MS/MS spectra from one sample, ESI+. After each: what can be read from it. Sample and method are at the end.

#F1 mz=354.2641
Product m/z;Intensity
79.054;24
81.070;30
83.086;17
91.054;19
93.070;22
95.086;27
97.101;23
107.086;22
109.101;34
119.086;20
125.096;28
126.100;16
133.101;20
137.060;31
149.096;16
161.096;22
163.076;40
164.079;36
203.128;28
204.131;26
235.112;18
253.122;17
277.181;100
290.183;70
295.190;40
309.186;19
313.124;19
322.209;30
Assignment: Ion C20H36NO4+, likely [M+NH4]+ of C20H32O4; structure open. RT = 10.6 min.
Peak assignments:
295.190 = C17H27O4+ loss of C3H9N
277.181 = C17H25O3+ loss of C3H11NO
203.128 = C10H19O4+
163.076 = C10H11O2+
161.096 = C11H13O+
149.096 = C10H13O+
137.060 = C8H9O2+
133.101 = C10H13+
125.096 = C8H13O+
119.086 = C9H11+
109.101 = C8H13+
107.086 = C8H11+
97.101 = C7H13+
95.086 = C7H11+
93.070 = C7H9+
91.054 = C7H7+
83.086 = C6H11+
81.070 = C6H9+
79.054 = C6H7+

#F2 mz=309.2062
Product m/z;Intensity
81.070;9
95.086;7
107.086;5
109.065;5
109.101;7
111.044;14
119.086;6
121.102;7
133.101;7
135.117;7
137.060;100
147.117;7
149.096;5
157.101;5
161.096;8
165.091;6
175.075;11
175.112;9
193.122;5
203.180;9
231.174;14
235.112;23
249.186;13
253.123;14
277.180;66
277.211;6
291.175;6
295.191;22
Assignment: Ion C18H29O4+, likely [M+H]+ of C18H28O4; structure open. RT = 10.6 min.
Peak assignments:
295.191 = C17H27O4+ loss of CH2
277.180 = C17H25O3+ loss of CH4O
249.186 = C16H25O2+ loss of C2H4O2
231.174 = C16H23O+ loss of C2H6O3
203.180 = C15H23+
193.122 = C12H17O2+
175.112 = C12H15O+
165.091 = C10H13O2+
161.096 = C11H13O+
157.101 = C12H13+
149.096 = C10H13O+
147.117 = C11H15+
137.060 = C8H9O2+
135.117 = C10H15+
133.101 = C10H13+
121.102 = C9H13+
119.086 = C9H11+
111.044 = C6H7O2+
109.101 = C8H13+
109.065 = C7H9O+
107.086 = C8H11+
95.086 = C7H11+
81.070 = C6H9+

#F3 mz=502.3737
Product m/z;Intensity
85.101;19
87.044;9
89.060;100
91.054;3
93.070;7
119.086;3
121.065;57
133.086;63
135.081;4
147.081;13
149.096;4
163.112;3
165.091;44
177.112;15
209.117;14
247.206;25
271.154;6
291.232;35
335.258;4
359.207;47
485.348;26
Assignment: Tentatively CCCCCCCCCc1ccc(OCCOCCOCCOCCOCCOCCO)cc1 or a related isomer (C27H48O7, [M+NH4]+). RT = 10.5 min.
Peak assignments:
485.348 = C27H49O7+ loss of NH3
359.207 = C18H31O7+
271.154 = C14H23O5+
247.206 = C17H27O+
209.117 = C12H17O3+
165.091 = C10H13O2+
149.096 = C10H13O+
147.081 = C10H11O+
121.065 = C8H9O+
93.070 = C7H9+
87.044 = C4H7O2+
85.101 = C6H13+
Possible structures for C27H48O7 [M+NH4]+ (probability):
CCCCCCC(C)(C)c1ccc(OCCOCCOCCOCCOCCOCCO)cc1 21%
CCCCCCCCCc1ccc(OCCOCCOCCOCCOCCOCCO)cc1 14%
other 65%

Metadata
Source given for the study: Ocean Environmental Samples
Mass spectrometer: Q Exactive
Study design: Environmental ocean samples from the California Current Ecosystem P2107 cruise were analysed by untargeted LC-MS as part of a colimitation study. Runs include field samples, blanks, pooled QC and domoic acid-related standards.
Method: Q Exactive
Project: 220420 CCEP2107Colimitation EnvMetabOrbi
